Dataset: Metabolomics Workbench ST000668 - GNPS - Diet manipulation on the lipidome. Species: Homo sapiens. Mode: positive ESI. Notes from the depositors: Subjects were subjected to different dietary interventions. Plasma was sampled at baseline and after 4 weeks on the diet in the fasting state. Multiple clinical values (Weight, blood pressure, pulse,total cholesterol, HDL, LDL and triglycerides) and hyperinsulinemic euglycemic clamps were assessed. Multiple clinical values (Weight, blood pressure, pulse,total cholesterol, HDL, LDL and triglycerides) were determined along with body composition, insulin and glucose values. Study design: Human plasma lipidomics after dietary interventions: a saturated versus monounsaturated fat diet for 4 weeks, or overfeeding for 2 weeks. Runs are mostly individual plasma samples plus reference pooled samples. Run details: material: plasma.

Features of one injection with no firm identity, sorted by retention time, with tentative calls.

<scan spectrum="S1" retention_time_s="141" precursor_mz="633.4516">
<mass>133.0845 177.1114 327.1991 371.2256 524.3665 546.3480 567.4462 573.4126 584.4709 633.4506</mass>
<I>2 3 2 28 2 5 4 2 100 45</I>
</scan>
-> Ion formula probably C32H66NaO10+. This ion alone may not settle the call. Much of the strong signal is not assigned to this ion.

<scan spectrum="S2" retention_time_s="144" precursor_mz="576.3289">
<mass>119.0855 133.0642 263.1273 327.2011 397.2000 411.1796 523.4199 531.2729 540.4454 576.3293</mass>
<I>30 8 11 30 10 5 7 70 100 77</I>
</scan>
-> Precursor loses C2H7N to 531.2729. Low-mass fragments fit 119.0855 C9H11+.

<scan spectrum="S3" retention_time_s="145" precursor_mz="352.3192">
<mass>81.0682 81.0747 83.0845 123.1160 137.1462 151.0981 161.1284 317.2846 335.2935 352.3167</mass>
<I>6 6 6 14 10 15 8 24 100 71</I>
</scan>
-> Precursor loses NH3 to 335.2935, H2O + NH3 to 317.2846. Ranked ion formulas (unconfirmed): C22H42NO2+ (score 0.92, explains 54%). Top candidate: [M+H]+ of C22H41NO2. If C22H42NO2+: main product ions: 335.2935 C22H39O2+, 317.2846 C22H37O+, 123.1160 C9H15+, 83.0845 C6H11+.

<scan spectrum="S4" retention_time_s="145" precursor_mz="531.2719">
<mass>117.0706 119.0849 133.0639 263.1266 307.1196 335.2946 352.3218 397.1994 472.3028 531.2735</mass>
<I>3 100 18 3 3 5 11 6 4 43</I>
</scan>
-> Low-mass fragments fit 119.0849 C9H11+. Ranked ion formulas (unconfirmed): C25H43N2O8S+ (score 0.13, explains 92%).

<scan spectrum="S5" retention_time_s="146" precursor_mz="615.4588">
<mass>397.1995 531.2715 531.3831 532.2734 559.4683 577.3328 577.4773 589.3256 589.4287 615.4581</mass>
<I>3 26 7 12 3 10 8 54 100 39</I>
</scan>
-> Ion formula probably C36H64NaO6+. This ion alone may not settle the call. Much of the strong signal is not assigned to this ion.

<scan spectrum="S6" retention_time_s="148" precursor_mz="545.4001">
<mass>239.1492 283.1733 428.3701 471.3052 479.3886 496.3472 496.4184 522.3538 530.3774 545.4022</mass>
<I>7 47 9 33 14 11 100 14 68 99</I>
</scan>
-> Ion formula probably C28H58NaO8+. This ion alone may not settle the call.

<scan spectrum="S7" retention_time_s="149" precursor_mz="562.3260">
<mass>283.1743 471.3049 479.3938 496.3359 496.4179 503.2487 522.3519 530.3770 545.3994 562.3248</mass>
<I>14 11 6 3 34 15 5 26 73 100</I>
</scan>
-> Ion formula probably C26H54KNO7P+. This ion alone may not settle the call.

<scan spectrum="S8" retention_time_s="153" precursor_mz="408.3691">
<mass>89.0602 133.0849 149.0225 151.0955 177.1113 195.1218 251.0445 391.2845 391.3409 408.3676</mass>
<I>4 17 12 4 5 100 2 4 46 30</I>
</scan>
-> [M+NH4]+ of C22H46O5; a weak lead is 2-[2-[2-(2-tetradecoxyethoxy)ethoxy]ethoxy]ethanol, CCCCCCCCCCCCCCOCCOCCOCCOCCO or something close to it. Class: Organooxygen compounds.
Candidates for C22H46O5 [M+NH4]+, with the chance of each: 0.50 2-[2-[2-(2-tetradecoxyethoxy)ethoxy]ethoxy]ethanol, CCCCCCCCCCCCCCOCCOCCOCCOCCO; 0.50 other
Annotated peaks: 195.1218 C8H19O5+; 391.3409 C22H47O5+ loss of NH3; 408.3676 C22H50NO5+ (precursor)

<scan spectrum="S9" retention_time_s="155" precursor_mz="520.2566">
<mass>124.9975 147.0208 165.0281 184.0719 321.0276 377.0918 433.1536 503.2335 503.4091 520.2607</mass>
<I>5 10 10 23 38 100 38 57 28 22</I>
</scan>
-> Precursor loses NH3 to 503.2335.

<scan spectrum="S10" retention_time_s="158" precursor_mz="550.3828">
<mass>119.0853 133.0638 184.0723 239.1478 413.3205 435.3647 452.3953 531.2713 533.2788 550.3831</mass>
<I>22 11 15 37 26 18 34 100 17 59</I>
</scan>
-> Ion formula probably C28H57NO7P+.

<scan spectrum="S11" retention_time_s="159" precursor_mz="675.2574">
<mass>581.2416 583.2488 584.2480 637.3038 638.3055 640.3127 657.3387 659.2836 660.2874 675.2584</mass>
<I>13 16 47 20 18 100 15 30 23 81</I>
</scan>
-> Ion formula probably C33H50KO8P2+. This ion alone may not settle the call. Much of the strong signal is not assigned to this ion.

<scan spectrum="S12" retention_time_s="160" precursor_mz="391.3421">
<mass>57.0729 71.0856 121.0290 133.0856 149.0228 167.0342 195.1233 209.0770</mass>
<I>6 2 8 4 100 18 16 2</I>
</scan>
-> Ion formula probably C22H47O5+. This scan alone may not settle the call.

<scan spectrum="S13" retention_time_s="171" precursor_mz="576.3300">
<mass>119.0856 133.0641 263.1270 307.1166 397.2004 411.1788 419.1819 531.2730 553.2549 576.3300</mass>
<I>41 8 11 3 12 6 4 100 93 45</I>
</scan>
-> Precursor loses C2H7N to 531.2730. Low-mass fragments fit 119.0856 C9H11+.

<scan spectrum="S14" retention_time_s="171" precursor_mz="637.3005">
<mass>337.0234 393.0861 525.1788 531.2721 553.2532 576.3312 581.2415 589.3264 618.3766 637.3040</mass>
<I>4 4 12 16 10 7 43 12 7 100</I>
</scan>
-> Ion formula probably C33H51O8P2+. This ion alone may not settle the call.
Annotated peaks: 393.0861 C15H23O8P2+; 525.1788 C25H35O8P2+; 581.2415 C29H43O8P2+ loss of C4H8; 637.3040 C33H51O8P2+ (precursor)

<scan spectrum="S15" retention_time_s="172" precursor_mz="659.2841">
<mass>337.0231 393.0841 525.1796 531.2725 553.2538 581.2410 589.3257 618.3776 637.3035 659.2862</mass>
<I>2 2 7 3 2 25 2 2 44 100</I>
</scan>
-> Ion formula probably C33H50NaO8P2+.

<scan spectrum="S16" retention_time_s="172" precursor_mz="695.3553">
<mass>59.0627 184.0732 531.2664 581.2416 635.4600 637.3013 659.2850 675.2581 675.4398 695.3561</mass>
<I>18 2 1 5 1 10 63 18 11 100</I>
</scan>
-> Ion formula probably C35H57N2O8P2+. This ion alone may not settle the call. Much of the strong signal is not assigned to this ion.

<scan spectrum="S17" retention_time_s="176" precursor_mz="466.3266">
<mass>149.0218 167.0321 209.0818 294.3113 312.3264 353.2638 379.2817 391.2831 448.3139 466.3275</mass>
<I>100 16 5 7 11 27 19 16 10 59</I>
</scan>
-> C23H49NO6P+; most likely C23H48NO6P as [M+H]+. No structure assigned. This scan alone may not settle the call.
Annotated peaks: 149.0218 C8H5O3+; 312.3264 C20H42NO+; 466.3275 C23H49NO6P+ (precursor)

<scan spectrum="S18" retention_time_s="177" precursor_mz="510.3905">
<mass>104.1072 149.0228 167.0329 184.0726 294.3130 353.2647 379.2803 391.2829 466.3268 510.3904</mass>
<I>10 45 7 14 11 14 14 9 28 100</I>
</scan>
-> Composition C26H57NO6P+; not identified further. This scan alone may not settle the call.

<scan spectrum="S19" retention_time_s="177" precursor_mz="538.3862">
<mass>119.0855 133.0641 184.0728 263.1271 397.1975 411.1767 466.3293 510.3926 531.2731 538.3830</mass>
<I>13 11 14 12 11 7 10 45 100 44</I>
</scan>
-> Composition C27H57NO7P+; not identified further.

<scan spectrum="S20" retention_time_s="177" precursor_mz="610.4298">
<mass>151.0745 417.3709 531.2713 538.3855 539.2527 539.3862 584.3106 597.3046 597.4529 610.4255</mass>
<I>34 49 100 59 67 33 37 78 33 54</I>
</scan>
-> Composition C34H60NO8+; not identified further. Much of the strong signal is not assigned to this ion.

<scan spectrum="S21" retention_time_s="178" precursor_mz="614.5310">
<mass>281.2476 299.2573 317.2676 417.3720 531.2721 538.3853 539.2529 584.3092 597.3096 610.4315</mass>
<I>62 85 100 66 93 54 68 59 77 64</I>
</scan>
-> Composition C36H72NO6+; not identified further. Much of the strong signal is not assigned to this ion.

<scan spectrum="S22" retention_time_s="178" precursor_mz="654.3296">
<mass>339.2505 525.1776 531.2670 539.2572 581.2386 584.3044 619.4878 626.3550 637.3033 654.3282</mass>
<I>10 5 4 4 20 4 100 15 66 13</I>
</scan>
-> Ion formula probably C33H54NO8P2+. This scan alone may not settle the call. Much of the strong signal is not assigned to this ion.

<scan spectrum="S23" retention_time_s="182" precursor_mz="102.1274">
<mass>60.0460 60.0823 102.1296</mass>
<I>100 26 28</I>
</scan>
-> Ion formula probably C6H16N+. Much of the strong signal is not assigned to this ion.

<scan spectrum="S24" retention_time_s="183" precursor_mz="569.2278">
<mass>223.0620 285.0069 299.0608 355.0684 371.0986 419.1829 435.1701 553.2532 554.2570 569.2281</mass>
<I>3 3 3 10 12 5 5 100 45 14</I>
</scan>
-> Ion formula probably C33H38KO6+. This ion alone may not settle the call. Much of the strong signal is not assigned to this ion.

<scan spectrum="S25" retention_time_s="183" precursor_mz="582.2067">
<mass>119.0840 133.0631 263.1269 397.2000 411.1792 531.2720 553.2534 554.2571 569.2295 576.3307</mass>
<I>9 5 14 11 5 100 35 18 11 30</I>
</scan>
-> Reads as siloxane background ion. This scan alone may not settle the call.

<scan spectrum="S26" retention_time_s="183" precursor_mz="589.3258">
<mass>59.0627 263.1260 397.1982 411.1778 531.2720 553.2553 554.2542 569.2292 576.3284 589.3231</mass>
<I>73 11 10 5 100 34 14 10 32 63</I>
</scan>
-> Ion formula probably C35H45N2O6+. This ion alone may not settle the call.

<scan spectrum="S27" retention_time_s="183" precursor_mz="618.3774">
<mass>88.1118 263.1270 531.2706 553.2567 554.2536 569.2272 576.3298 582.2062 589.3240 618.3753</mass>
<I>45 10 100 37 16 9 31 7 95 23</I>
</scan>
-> Precursor loses C3H6 to 576.3298. Low-mass fragments fit 88.1118 C5H14N+.

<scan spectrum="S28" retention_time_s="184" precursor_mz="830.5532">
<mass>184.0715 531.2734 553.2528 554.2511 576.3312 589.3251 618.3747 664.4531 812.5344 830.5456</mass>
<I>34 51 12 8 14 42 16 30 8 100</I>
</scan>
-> Ion formula probably C44H81NO11P+.
Annotated peaks: 184.0715 C5H15NO4P+; 531.2734 C26H44O9P+; 576.3312 C28H51NO9P+; 618.3747 C31H57NO9P+; 830.5456 C44H81NO11P+ (precursor)

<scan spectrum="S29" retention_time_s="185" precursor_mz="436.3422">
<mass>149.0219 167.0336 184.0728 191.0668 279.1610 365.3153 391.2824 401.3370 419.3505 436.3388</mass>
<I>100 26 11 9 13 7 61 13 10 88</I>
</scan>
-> [M+NH4]+ of C26H42O4; a weak lead is Diisononyl phthalate, CC(C)CCCCCCOC(=O)c1ccccc1C(=O)OCCCCCCC(C)C or something close to it. Class: Benzene and substituted derivatives. This scan alone may not settle the call.
Candidates for C26H42O4 [M+NH4]+, with the chance of each: 0.21 Diisononyl phthalate, CC(C)CCCCCCOC(=O)c1ccccc1C(=O)OCCCCCCC(C)C; 0.06 Octyl decyl phthalate, CCCCCCCCCCOC(=O)c1ccccc1C(=O)OCCCCCCCC; 0.04 Dinonyl phthalate, CCCCCCCCCOC(=O)c1ccccc1C(=O)OCCCCCCCCC; 0.69 other
Annotated peaks: 149.0219 C8H5O3+; 167.0336 C8H7O4+; 184.0728 C9H12O4+•; 391.2824 C24H39O4+ loss of C2H7N; 436.3388 C26H46NO4+ (precursor)

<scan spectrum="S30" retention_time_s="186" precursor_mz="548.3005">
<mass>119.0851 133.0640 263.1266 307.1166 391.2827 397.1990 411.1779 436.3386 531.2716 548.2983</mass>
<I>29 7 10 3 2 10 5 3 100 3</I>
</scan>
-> C33H42NO6+; most likely C33H38O6 as [M+NH4]+. No structure assigned.
Annotated peaks: 119.0851 C9H11+; 133.0640 C9H9O+; 263.1266 C15H19O4+; 397.1990 C24H29O5+; 411.1779 C24H27O6+; 531.2716 C33H39O6+ loss of NH3; 548.2983 C33H42NO6+ (precursor)

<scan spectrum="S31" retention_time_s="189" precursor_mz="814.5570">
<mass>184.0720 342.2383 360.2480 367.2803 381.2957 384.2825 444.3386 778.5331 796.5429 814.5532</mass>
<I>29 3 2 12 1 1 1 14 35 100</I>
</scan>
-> Ion formula probably C44H81NO10P+. Class: Glycerophospholipids.
Annotated peaks: 184.0720 C5H15NO4P+; 342.2383 C15H37NO5P+; 778.5331 C44H77NO8P+ loss of 2 H2O; 796.5429 C44H79NO9P+ loss of H2O; 814.5532 C44H81NO10P+ (precursor)

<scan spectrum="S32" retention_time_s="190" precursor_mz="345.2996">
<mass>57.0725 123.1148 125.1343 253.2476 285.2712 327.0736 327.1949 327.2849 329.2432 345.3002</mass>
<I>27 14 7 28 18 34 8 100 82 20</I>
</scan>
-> Composition C20H41O4+; not identified further. This scan alone may not settle the call. Much of the strong signal is not assigned to this ion.

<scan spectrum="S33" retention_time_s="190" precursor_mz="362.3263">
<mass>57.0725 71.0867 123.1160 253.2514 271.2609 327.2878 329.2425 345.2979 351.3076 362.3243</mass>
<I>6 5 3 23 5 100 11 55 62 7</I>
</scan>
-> Probably MG 17:0, C20H40O4, as [M+NH4]+.
Annotated peaks: 253.2514 C17H33O+; 271.2609 C17H35O2+ loss of C3H9NO2; 327.2878 C20H39O3+ loss of H2O + NH3; 345.2979 C20H41O4+ loss of NH3; 362.3243 C20H44NO4+ (precursor)

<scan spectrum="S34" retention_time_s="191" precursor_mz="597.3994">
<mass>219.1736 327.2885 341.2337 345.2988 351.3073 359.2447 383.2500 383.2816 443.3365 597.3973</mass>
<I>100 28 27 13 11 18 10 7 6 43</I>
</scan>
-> [M+NH4]+ of C34H49N3O5; best candidate, uncertain: Cn1c(=O)n(Cc2cc(C(C)(C)C)c(O)c(C(C)(C)C)c2)c(=O)n(Cc2cc(C(C)(C)C)c(O)c(C(C)(C)C)c2)c1=O. Class: Benzene and substituted derivatives.
Candidates for C34H49N3O5 [M+NH4]+, with the chance of each: 0.62 Cn1c(=O)n(Cc2cc(C(C)(C)C)c(O)c(C(C)(C)C)c2)c(=O)n(Cc2cc(C(C)(C)C)c(O)c(C(C)(C)C)c2)c1=O; 0.38 other
Annotated peaks: 219.1736 C15H23O+; 327.2885 C20H39O3+; 383.2816 C23H35N4O+; 443.3365 C26H43N4O2+; 597.3973 C34H53N4O5+ (precursor)
